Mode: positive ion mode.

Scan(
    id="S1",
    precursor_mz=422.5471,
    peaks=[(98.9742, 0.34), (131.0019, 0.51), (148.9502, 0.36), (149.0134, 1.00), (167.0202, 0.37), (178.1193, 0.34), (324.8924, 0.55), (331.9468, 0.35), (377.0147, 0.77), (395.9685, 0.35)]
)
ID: Likely inorganic or metal-containing ion. Retention 83 s.

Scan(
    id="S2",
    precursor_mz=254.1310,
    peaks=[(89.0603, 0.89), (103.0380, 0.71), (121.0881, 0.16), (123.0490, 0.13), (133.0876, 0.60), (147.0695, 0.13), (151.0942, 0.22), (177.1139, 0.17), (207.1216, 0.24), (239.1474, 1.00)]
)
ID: No annotation. Retention 115 s.

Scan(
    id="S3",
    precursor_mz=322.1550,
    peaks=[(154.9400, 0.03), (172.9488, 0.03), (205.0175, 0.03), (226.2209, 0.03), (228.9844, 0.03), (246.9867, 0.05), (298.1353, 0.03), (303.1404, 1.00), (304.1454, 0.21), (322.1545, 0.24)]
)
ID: Best ion formula, uncertain: C19H20N3O2+. Retention 124 s.

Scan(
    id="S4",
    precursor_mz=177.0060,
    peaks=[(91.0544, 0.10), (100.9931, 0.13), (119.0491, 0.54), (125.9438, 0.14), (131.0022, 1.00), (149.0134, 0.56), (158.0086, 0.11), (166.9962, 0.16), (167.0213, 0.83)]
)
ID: Likely metal adduct ion. This scan alone may not settle the call. Retention 80 s.

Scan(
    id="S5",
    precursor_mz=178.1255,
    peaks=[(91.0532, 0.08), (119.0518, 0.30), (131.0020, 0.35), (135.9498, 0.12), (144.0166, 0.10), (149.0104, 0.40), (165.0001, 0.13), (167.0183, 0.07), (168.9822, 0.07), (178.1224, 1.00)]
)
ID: Neutral losses: C3H9N to 119.0518. Retention 110 s.

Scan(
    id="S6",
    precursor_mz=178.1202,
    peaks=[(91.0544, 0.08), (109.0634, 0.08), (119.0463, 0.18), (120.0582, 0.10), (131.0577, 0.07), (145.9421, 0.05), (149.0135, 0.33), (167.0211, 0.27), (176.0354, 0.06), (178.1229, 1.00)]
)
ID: Neutral losses: C3H9N to 119.0463. Retention 122 s.

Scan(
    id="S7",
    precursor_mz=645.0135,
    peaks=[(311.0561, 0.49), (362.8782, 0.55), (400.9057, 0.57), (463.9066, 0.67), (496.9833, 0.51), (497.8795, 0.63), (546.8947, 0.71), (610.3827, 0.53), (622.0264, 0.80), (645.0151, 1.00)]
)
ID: Likely inorganic or metal-containing ion. Retention 107 s.

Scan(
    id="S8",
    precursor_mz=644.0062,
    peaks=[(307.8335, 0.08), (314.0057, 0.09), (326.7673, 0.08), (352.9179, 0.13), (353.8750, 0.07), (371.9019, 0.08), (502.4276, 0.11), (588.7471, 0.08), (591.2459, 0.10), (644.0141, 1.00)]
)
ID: Likely inorganic or metal-containing ion. Retention 121 s.

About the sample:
Organism or sample type: Homo sapiens
Instrument: maXis impact HD
Preparation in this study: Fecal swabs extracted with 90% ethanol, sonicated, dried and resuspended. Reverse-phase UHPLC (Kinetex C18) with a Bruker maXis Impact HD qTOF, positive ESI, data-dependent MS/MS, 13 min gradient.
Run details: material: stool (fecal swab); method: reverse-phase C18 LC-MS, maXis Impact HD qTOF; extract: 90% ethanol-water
Data set: American Gut Phase 1 - Metabolomics
Tags: human, stool, fecal, metabolome
Accession: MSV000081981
